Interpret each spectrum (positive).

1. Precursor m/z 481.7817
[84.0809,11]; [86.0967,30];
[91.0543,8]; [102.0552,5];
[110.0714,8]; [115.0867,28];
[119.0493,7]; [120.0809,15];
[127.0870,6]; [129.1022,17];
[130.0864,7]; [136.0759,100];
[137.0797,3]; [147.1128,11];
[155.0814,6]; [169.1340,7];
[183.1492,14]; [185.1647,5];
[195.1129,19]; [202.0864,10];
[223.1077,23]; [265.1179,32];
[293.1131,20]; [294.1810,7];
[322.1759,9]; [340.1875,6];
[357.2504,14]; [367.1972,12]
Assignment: Low-mass fragments fit 169.1340 C9H17N2O+, 147.1128 C6H15N2O2+, 136.0759 C8H10NO+, 130.0864 C6H12NO2+, 127.0870 C6H11N2O+, 120.0809 C8H10N+, 115.0867 C5H11N2O+, 110.0714 C5H8N3+, 91.0543 C7H7+, 86.0967 C5H12N+, 84.0809 C5H10N+. Eluted at 138 s.

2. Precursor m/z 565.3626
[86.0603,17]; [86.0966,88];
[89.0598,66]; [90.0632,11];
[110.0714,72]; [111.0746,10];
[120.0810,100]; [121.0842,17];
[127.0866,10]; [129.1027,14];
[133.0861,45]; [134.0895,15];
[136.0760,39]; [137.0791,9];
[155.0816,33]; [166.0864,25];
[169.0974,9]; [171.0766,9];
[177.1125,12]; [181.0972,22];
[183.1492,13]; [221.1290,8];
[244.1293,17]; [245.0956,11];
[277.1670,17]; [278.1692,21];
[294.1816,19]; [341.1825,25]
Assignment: Tentative composition C24H54NO13+. The selected precursor is its M+1 isotope peak. Estimated probability 0.81. Eluted at 138 s.

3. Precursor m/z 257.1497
[81.0701,7] C6H9+ (loss of C6H12N2O4); [84.0446,52] C4H6NO+ (loss of C8H15NO3);
[84.0810,8] C5H10N+ (loss of C7H11NO4); [86.0966,100] C5H12N+ (loss of C7H9NO4);
[102.0915,27] C5H12NO+ (loss of C7H9NO3); [113.0712,2];
[123.1169,13] C9H15+ (loss of C3H6N2O4); [129.0661,10] C5H9N2O2+ (loss of C7H12O2);
[141.0658,8] C6H9N2O2+ (loss of C6H12O2); [145.0501,3];
[146.1177,63] C7H16NO2+ (loss of C5H5NO2); [193.1387,12];
[197.1286,82] C10H17N2O2+ (loss of C2H4O2); [202.1074,7] C9H16NO4+ (loss of C3H5N);
[211.0283,3]; [225.1233,7] C11H17N2O3+ (loss of CH4O);
[239.2120,6]; [257.1464,8]
Assignment: Likely formula C12H20N2O4 ([M+H]+, ion C12H21N2O4+). Likely class: Carboxylic acids and derivatives. Estimated probability 0.72. Eluted at 142 s.
Ranked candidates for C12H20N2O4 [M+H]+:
18% Pyroglutamylleucine methyl ester, COC(=O)C(CC(C)C)NC(=O)C1CCC(=O)N1
82% not listed

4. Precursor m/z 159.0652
[88.9683,4]; [99.0442,63] C5H7O2+ (loss of C2H4O2);
[105.9345,2]; [107.9505,3];
[114.0553,29]; [117.0547,14] C5H9O3+ (loss of C2H2O);
[117.9598,4]; [125.9604,3];
[128.9510,14]; [135.9453,6];
[141.0909,3]; [142.0499,3];
[146.9610,11]; [153.9559,5];
[155.0442,3]; [159.0656,100] precursor
Assignment: Likely formula C7H10O4 ([M+H]+, ion C7H11O4+). A better scan would help confirm this. Estimated probability 0.71. Eluted at 144 s.

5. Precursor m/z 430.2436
[81.0700,8] C6H9+; [84.0809,6] C5H10N+ tetrahydropyridinium (piperidine type);
[99.0441,6] C5H7O2+; [102.0914,8] C5H12NO+;
[115.0390,11] C5H7O3+ (*C(=O)CCC(=O)OC); [123.1168,24] C9H15+;
[159.0653,27] C7H11O4+ (*CCOC(=O)CCC(=O)OC); [176.0918,4] C7H14NO4+;
[216.1232,100] C10H18NO4+; [242.1387,4] C12H20NO4+ (loss of C9H16O4);
[430.2437,30] precursor
Assignment: [M+H]+ of C21H35NO8, probably COC(=O)CCC(=O)OCCN1C(C)(C)CC(OC(=O)CCC(=O)OC)CC1(C)C. Likely class: Carboxylic acids and derivatives. Estimated probability 0.78. Eluted at 144 s.
Ranked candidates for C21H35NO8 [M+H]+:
78% COC(=O)CCC(=O)OCCN1C(C)(C)CC(OC(=O)CCC(=O)OC)CC1(C)C
22% not listed

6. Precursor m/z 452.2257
[84.0810,49] C5H10N+; [86.0966,4] C5H12N+;
[110.0964,3]; [115.0394,3];
[120.0810,3]; [123.1170,17] C9H15+;
[166.1592,28] C11H20N+; [298.2012,100] C16H28NO4+ (loss of C5H7NaO4);
[452.2257,25] precursor
Assignment: Tentatively COC(=O)CCC(=O)OCCN1C(C)(C)CC(OC(=O)CCC(=O)OC)CC1(C)C (C21H35NO8, [M+Na]+). Estimated probability 0.52. Eluted at 145 s.
Ranked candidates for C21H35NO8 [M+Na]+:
52% COC(=O)CCC(=O)OCCN1C(C)(C)CC(OC(=O)CCC(=O)OC)CC1(C)C
48% not listed

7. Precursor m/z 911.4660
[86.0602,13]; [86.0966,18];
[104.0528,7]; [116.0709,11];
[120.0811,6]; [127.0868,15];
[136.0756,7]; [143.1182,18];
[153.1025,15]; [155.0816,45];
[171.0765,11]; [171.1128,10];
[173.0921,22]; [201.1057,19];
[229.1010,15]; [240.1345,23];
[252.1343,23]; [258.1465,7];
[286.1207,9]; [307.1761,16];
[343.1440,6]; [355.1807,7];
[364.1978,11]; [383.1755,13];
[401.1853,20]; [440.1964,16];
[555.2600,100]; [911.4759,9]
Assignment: Low-mass fragments fit 173.0921 C7H13N2O3+, 171.0765 C7H11N2O3+, 155.0816 C7H11N2O2+, 153.1025 C8H13N2O+, 143.1182 C7H15N2O+, 127.0868 C6H11N2O+, 120.0811 C8H10N+, 116.0709 C5H10NO2+, 86.0966 C5H12N+, 86.0602 C4H8NO+. Eluted at 145 s.

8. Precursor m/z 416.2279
[81.0701,12] C6H9+; [84.0809,13] C5H10N+;
[86.0966,51] C5H12N+; [87.1000,10];
[99.0443,4] C5H7O2+; [102.0915,4] C5H12NO+;
[115.0391,4] C5H7O3+; [120.0809,11] C8H10N+;
[123.1169,34] C9H15+; [129.1024,11];
[136.0759,9] C8H10NO+; [140.1436,4] C9H18N+;
[145.0493,4] C6H9O4+; [157.1338,31];
[158.1181,12] C8H16NO2+; [158.1378,19];
[159.0655,19] C7H11O4+; [159.0921,4];
[185.1286,26]; [186.1320,22];
[202.1076,21] C9H16NO4+; [216.1234,62] C10H18NO4+;
[231.1706,21]; [232.1739,15];
[240.1797,5]; [241.1343,4];
[285.2009,5]; [416.2285,100] precursor
Assignment: Likely formula C20H33NO8 ([M+H]+, ion C20H34NO8+). A better scan would help confirm this. Estimated probability 0.91. Eluted at 146 s.
Ranked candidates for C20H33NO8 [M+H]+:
17% COC(=O)CCC(=O)OCCN1C(C)(C)CC(OC(=O)CCC(=O)O)CC1(C)C (in silico)
83% not listed

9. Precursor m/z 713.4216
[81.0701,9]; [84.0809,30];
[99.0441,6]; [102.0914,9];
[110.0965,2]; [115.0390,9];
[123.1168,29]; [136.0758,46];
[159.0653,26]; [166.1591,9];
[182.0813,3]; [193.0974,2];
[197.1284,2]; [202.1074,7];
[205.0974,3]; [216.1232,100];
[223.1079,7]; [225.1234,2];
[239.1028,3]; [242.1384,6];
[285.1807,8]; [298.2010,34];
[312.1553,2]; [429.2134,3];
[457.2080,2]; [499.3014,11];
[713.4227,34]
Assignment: Ranked ion formulas (unconfirmed): C36H61N2O12+ (score 0.28, explains 100%). Low-mass fragments fit 166.1591 C11H20N+, 136.0758 C8H10NO+, 123.1168 C9H15+, 115.0390 C5H7O3+, 102.0914 C5H12NO+, 99.0441 C5H7O2+, 84.0809 C5H10N+, 81.0701 C6H9+. Eluted at 146 s.

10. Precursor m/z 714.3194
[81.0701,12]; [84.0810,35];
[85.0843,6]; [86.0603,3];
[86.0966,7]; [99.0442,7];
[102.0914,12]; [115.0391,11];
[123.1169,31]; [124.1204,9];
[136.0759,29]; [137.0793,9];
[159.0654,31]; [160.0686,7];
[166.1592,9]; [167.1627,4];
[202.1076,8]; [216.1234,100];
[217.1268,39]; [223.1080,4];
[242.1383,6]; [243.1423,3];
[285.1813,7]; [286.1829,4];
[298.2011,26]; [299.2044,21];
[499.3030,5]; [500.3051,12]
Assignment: Low-mass fragments fit 166.1592 C11H20N+, 136.0759 C8H10NO+, 123.1169 C9H15+, 115.0391 C5H7O3+, 102.0914 C5H12NO+, 99.0442 C5H7O2+, 86.0966 C5H12N+, 84.0810 C5H10N+, 81.0701 C6H9+. Eluted at 147 s.

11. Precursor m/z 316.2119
[81.0702,25] C6H9+; [84.0810,3];
[86.0967,5] C5H12N+; [95.0854,5] C7H11+;
[102.0915,39] C5H12NO+; [115.0392,18] C5H7O3+;
[123.1170,100] C9H15+ (loss of C7H15NO5); [128.1069,4];
[133.0496,8] C5H9O4+ (loss of C11H21NO); [184.1696,2];
[187.0863,2]; [216.1246,4];
[255.1591,3]; [316.2117,53] precursor
Assignment: Likely formula C16H29NO5 ([M+H]+, ion C16H30NO5+). Likely class: Fatty Acyls. Estimated probability 0.87. Eluted at 149 s.
Ranked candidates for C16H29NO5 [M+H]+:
16% COC(=O)CCC(=O)OC1CC(C)(C)N(CCO)C(C)(C)C1 (in silico)
6% COC(=O)CCC(=O)OCCN1C(C)(C)CC(O)CC1(C)C
78% not listed

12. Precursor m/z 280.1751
[81.0701,50] C6H9+ (loss of C6H17NO6); [84.0810,22];
[85.0650,7] C5H9O+ (loss of C7H17NO5); [86.0967,36];
[87.0998,17]; [95.0856,8] C7H11+ (loss of C5H15NO6);
[99.0442,19] C5H7O2+ (loss of C7H19NO4); [102.0915,10];
[113.0598,77] C6H9O2+ (loss of C6H17NO4); [115.0390,6] C5H7O3+ (loss of C7H19NO3);
[120.0812,7]; [123.1170,100] C9H15+ (loss of C3H11NO6);
[140.1435,31]; [143.0942,45];
[145.0498,25] C6H9O4+ (loss of C6H17NO2); [159.0656,22];
[171.1256,69]; [184.1335,7] C10H18NO2+ (loss of C2H8O4);
[202.1075,83] C9H16NO4+ (loss of C3H10O2); [208.8126,29];
[209.1469,8]; [212.1648,7];
[216.1234,42] C10H18NO4+ (loss of C2H8O2); [227.1400,6];
[232.1168,20]; [245.1500,6];
[250.1546,14]; [258.1702,55]
Assignment: The ion is C12H26NO6+. A better scan would help confirm this. Estimated probability 0.90. Eluted at 149 s.

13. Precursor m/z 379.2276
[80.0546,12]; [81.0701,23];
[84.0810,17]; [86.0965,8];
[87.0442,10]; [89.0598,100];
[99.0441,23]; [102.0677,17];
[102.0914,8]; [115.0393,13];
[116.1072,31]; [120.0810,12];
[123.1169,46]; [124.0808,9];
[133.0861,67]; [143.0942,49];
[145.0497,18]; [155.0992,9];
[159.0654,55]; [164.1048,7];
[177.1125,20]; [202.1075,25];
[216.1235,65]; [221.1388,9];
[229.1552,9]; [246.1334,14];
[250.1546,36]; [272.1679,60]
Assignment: Ranked ion formulas (unconfirmed): C17H35N2O5S+ (score 0.26, explains 92%). Low-mass fragments fit 133.0861 C6H13O3+, 123.1169 C9H15+, 120.0810 C8H10N+, 116.1072 C6H14NO+, 115.0393 C5H7O3+, 102.0914 C5H12NO+, 99.0441 C5H7O2+, 89.0598 C4H9O2+, 87.0442 C4H7O2+, 86.0965 C5H12N+, 84.0810 C5H10N+, 81.0701 C6H9+. Eluted at 151 s.

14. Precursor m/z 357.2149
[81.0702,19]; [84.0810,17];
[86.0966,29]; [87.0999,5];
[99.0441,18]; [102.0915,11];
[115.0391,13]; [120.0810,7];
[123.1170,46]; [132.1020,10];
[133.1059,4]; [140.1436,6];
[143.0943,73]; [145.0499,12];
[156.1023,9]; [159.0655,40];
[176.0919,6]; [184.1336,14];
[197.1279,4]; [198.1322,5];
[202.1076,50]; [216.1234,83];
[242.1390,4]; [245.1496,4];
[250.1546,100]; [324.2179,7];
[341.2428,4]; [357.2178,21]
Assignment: Low-mass fragments fit 156.1023 C8H14NO2+, 140.1436 C9H18N+, 132.1020 C6H14NO2+, 123.1170 C9H15+, 120.0810 C8H10N+, 115.0391 C5H7O3+, 102.0915 C5H12NO+, 99.0441 C5H7O2+, 86.0966 C5H12N+, 84.0810 C5H10N+, 81.0702 C6H9+. Eluted at 152 s.

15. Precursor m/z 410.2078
[86.0967,24] C5H12N+; [110.0712,3];
[120.0809,100] C8H10N+; [121.0844,25];
[127.0869,20] C6H11N2O+; [129.1024,3];
[130.0648,3]; [136.0753,3];
[143.1180,5] C7H15N2O+; [155.0817,27] C7H11N2O2+;
[166.0863,7] C9H12NO2+; [183.1499,3];
[184.0582,11]; [203.0831,3];
[212.1028,3]; [217.1338,75] C13H17N2O+ (loss of C10H11NO3);
[245.0910,5]; [245.1287,35] C14H17N2O2+ (loss of C9H11NO2);
[246.0955,11]; [250.1564,4];
[263.1396,3]; [268.1659,4];
[297.1415,21]; [303.7191,2];
[313.1546,19] C18H21N2O3+ (loss of C5H7NO); [325.1869,5];
[398.7037,2]; [407.0761,2]
Assignment: Tentatively Pro-Phe-Phe, O=C(O)C(Cc1ccccc1)NC(=O)C(Cc1ccccc1)NC(=O)C1CCCN1 or a related isomer (C23H27N3O4, [M+H]+). Likely class: Carboxylic acids and derivatives. Estimated probability 0.69. Eluted at 152 s.
Ranked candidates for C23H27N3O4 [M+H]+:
69% Pro-Phe-Phe, O=C(O)C(Cc1ccccc1)NC(=O)C(Cc1ccccc1)NC(=O)C1CCCN1
31% not listed

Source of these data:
Organism or sample type: Homo sapiens
Mass spectrometer: Q Exactive
Method: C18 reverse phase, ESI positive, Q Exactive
Extract: methanol-water (1:1)
Material: tooth powder
Clinical group: no disease reported
Title: phase2 1000 teeth
Repository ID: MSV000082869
